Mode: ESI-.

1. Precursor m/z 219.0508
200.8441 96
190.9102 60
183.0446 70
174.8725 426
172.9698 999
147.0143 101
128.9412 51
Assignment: Best ion formula, uncertain: C8H11O7-. This scan alone may not settle the call. Much of the strong signal is not assigned to this ion. Observed at 5.5 min. Collision energy 35.

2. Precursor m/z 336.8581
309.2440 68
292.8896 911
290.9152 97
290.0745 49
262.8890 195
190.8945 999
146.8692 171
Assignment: Reads as inorganic or metal-containing ion. Confidence 0.65. Observed at 5.5 min. Collision energy 35.

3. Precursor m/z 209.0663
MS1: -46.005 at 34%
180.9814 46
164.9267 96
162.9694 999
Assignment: Best ion formula, uncertain: C7H13O7-. Much of the strong signal is not assigned to this ion. Observed at 5.5 min. Collision energy 35.

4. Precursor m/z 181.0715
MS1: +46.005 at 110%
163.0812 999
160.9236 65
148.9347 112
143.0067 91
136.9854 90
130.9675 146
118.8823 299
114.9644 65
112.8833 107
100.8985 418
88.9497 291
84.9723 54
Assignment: Best ion formula, uncertain: C6H13O6-. This scan alone may not settle the call. Much of the strong signal is not assigned to this ion. Observed at 5.6 min. Collision energy 35.

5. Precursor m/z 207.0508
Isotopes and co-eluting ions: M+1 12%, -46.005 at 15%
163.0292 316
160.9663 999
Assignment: Best ion formula, uncertain: C7H11O7-. This scan alone may not settle the call. Much of the strong signal is not assigned to this ion. Observed at 5.6 min. Collision energy 35.

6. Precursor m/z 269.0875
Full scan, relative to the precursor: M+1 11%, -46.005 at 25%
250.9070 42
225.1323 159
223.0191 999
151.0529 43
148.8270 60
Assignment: Best ion formula, uncertain: C9H17O9-. This scan alone may not settle the call. Much of the strong signal is not assigned to this ion. Observed at 5.7 min. Collision energy 35.

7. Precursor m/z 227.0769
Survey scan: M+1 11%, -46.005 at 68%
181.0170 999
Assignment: Best ion formula, uncertain: C7H15O8-. Another ion of the same compound would help confirm this. Much of the strong signal is not assigned to this ion. Observed at 5.7 min. Collision energy 35.

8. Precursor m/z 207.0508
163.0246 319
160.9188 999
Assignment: Best ion formula, uncertain: C7H11O7-. Much of the strong signal is not assigned to this ion. The spectrum may be mixed. Observed at 5.7 min. Collision energy 35.

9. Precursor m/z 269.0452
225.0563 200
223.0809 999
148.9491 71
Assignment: Best ion formula, uncertain: C15H9O5-. Much of the strong signal is not assigned to this ion. The spectrum may be mixed. Observed at 5.9 min. Collision energy 35.

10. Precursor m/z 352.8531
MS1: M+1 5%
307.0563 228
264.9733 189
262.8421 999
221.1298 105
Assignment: Reads as inorganic or metal-containing ion. Confidence 0.65. Observed at 5.9 min. Collision energy 35.

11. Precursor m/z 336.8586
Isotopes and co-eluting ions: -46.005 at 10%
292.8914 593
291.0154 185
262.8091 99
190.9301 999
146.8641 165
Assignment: Reads as inorganic or metal-containing ion. Confidence 0.65. Observed at 6.0 min. Collision energy 35.

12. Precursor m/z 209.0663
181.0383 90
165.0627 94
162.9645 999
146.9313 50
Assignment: Best ion formula, uncertain: C7H13O7-. Another ion of the same compound would help confirm this. Much of the strong signal is not assigned to this ion. The spectrum may be mixed. Observed at 6.0 min. Collision energy 35.

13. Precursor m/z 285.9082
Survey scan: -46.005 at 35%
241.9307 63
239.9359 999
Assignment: Reads as inorganic or metal-containing ion. Confidence 0.65. Observed at 6.0 min. Collision energy 35.

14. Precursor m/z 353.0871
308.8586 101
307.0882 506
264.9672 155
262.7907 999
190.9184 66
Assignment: Best ion formula, uncertain: C16H17O9-. This scan alone may not settle the call. Much of the strong signal is not assigned to this ion. The spectrum may be mixed. Observed at 6.0 min. Collision energy 35.

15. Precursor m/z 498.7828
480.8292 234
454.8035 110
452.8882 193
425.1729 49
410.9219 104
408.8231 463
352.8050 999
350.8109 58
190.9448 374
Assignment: Reads as inorganic or metal-containing ion. Confidence 0.65. Observed at 6.1 min. Collision energy 35.

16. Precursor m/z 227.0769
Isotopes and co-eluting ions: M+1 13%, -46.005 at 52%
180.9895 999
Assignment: Best ion formula, uncertain: C7H15O8-. This scan alone may not settle the call. Much of the strong signal is not assigned to this ion. Observed at 6.1 min. Collision energy 35.

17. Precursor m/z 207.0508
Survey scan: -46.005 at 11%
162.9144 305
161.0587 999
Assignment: Best ion formula, uncertain: C7H11O7-. This scan alone may not settle the call. Much of the strong signal is not assigned to this ion. Observed at 6.1 min. Collision energy 35.

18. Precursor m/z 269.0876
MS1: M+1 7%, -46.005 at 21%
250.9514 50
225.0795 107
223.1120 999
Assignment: Best ion formula, uncertain: C9H17O9-. Another ion of the same compound would help confirm this. Much of the strong signal is not assigned to this ion. Observed at 6.2 min. Collision energy 35.

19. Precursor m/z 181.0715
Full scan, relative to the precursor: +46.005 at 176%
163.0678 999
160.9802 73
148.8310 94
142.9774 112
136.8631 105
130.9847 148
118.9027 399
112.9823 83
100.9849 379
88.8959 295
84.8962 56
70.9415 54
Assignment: Best ion formula, uncertain: C6H13O6-. This scan alone may not settle the call. Much of the strong signal is not assigned to this ion. Observed at 6.2 min. Collision energy 35.

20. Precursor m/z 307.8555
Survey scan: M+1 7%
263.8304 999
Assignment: Likely formula C7H5Br2NO3 ([M-H]-, ion C7H4Br2NO3-). This scan alone may not settle the call. Confidence 0.73. Observed at 6.3 min. Collision energy 35.
Possible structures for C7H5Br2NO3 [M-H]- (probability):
2-amino-4,6-dibromo-3-hydroxybenzoic acid, Nc1c(O)c(Br)cc(Br)c1C(=O)O 15%
4-amino-3,5-dibromo-2-hydroxybenzoic acid, Nc1c(Br)cc(C(=O)O)c(O)c1Br 3%
not listed 82%

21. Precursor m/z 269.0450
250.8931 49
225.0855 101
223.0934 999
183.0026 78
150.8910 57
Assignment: Composition C15H9O5-; not identified further. This scan alone may not settle the call. Much of the strong signal is not assigned to this ion. The spectrum may be mixed. Observed at 6.3 min. Collision energy 35.

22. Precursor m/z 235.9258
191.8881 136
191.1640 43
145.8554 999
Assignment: Reads as inorganic or metal-containing ion. Confidence 0.65. Observed at 6.4 min. Collision energy 35.

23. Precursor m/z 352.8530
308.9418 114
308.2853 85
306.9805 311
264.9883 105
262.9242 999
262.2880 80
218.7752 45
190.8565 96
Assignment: Reads as inorganic or metal-containing ion. This scan alone may not settle the call. Confidence 0.78. Observed at 6.4 min. Collision energy 35.

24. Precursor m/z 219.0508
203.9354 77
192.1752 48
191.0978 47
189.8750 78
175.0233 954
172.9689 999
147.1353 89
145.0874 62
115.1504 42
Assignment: Best ion formula, uncertain: C8H11O7-. Much of the strong signal is not assigned to this ion. Observed at 6.4 min. Collision energy 35.

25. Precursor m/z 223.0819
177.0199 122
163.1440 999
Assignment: Best ion formula, uncertain: C8H15O7-. This scan alone may not settle the call. Much of the strong signal is not assigned to this ion. The spectrum may be mixed. Observed at 6.5 min. Collision energy 35.

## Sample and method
Listed for the study as a whole: Petroselinum crispum, blank sample
Acquired on: LTQ-FT (Thermo Fisher Scientific)
Run details: cultivar: Paramount; treatment: cultivation shelf grown; organism: Petroselinum crispum
Data set: LC-MS analysis of parsley
Repository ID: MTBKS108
